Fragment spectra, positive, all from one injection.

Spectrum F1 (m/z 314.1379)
Intense [over 50%]: [268.096 [C16H14NO3+ (loss of C2H6O)]]
Moderate [10 to 50%]: [269.101 286.107 [C16H16NO4+ (loss of C2H4)] 314.139 [precursor]]
Faint [up to 10%]: [184.122 212.109 213.106 214.081 270.073 287.101]
Which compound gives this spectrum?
[M+H]+ of C18H19NO4, probably Coumarin 314, CCOC(=O)c1cc2cc3c4c(c2oc1=O)CCCN4CCC3. (p = 0.87). Elutes at 297 s.
Structure candidates for C18H19NO4 [M+H]+, most likely first: Coumarin 314, CCOC(=O)c1cc2cc3c4c(c2oc1=O)CCCN4CCC3 0.87 | something else 0.13

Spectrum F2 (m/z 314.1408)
Intense [over 50%]: [268.096 [C16H14NO3+ (loss of C2H6O)]]
Moderate [10 to 50%]: [173.011 209.200 268.968 269.104 286.103 291.904 299.062]
Faint [up to 10%]: [195.040 295.229]
What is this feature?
[M+H]+ of C18H19NO4, probably Coumarin 314, CCOC(=O)c1cc2cc3c4c(c2oc1=O)CCCN4CCC3. This scan alone may not settle the call. (p = 0.84). Elutes at 332 s.
Structure candidates for C18H19NO4 [M+H]+, most likely first: Coumarin 314, CCOC(=O)c1cc2cc3c4c(c2oc1=O)CCCN4CCC3 0.84 | something else 0.16

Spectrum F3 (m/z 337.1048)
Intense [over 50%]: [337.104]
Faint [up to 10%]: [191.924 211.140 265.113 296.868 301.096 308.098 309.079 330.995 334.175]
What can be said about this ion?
Ion formula C18H18NaO5+; adduct and structure open. This ion alone may not settle the call. Elutes at 326 s.

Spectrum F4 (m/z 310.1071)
Intense [over 50%]: [310.106 [precursor]]
Moderate [10 to 50%]: [238.085 [C15H12NO2+ (loss of C3H4O2)] 282.076 [C16H12NO4+ (loss of C2H4)]]
Faint [up to 10%]: [182.061 [C12H8NO+] 210.057 210.093 222.052 [C14H8NO2+ (loss of C4H8O2)] 236.060 239.088 283.085]
What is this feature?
Best ion formula, uncertain: C18H16NO4+. (p = 0.58). Elutes at 151 s.

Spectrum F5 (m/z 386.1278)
Intense [over 50%]: [386.129 [precursor]]
Moderate [10 to 50%]: [229.108 230.118]
Faint [up to 10%]: [167.038 [C6H7N4S+] 215.097 216.107 231.114 274.006 293.074 [C17H13N2OS+ (loss of CH7N3O2)] 305.122]
Annotation?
Best ion formula, uncertain: C18H20N5O3S+. (p = 0.57). Elutes at 288 s.

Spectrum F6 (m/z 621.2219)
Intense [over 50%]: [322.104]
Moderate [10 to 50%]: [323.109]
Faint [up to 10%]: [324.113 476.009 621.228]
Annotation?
Best ion formula, uncertain: C34H34N2NaO8+. (p = 0.81). Elutes at 279 s.

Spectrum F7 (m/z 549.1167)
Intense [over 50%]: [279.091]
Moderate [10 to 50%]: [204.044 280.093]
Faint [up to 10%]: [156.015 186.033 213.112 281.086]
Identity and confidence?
Tentative formulas, best first: C24H25N2O11S+ (100% of fragment height). Elutes at 148 s.

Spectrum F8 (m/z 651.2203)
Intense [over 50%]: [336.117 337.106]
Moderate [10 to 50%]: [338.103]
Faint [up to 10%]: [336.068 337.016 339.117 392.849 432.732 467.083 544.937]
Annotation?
[2M+Na]+ of C18H18O5; best candidate, uncertain: Diethylene glycol dibenzoate, O=C(OCCOCCOC(=O)c1ccccc1)c1ccccc1. This ion alone may not settle the call. (p = 0.52). Elutes at 325 s.

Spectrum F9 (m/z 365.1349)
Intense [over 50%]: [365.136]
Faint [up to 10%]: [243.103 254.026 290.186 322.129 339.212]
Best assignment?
Ion formula C20H22NaO5+; adduct and structure open. This ion alone may not settle the call. Elutes at 367 s.

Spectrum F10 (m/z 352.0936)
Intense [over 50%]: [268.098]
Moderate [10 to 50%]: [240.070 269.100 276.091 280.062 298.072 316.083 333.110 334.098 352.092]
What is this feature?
[M+K]+ of C18H19NO4, probably Coumarin 314, CCOC(=O)c1cc2cc3c4c(c2oc1=O)CCCN4CCC3. Elutes at 299 s.

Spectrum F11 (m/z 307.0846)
Intense [over 50%]: [307.085 [precursor]]
Moderate [10 to 50%]: [184.008 241.108 [C13H13N4O+ (loss of H2O2S)]]
Faint [up to 10%]: [124.083 166.022 185.009 204.039 [C9H6N3O3+] 235.987 242.112 263.914]
What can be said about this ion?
Best ion formula, uncertain: C13H15N4O3S+. (p = 0.66). Elutes at 145 s.
Structure candidates for C13H14N4O3S [M+H]+, most likely first: C=Nc1ccc(S(=O)(=O)Nc2nc(C)cc(C)n2)cc1O (in silico) 0.13 | CC(=O)Nc1ccc(S(=O)(=O)Nc2nccc(C)n2)cc1 0.03 | something else 0.84

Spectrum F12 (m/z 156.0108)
Intense [over 50%]: [108.045 [C6H6NO+ (loss of OS)] 156.009 [precursor]]
Moderate [10 to 50%]: [92.049 [C6H6N+ (loss of O2S)] 96.042 131.979]
Which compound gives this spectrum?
Best ion formula, uncertain: C6H6NO2S+. (p = 0.54). Elutes at 167 s.

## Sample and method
Mass spectrometer: maXis
Run type: pooled QC
Study: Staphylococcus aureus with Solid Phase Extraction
Keywords: metabolomics, LC-MS
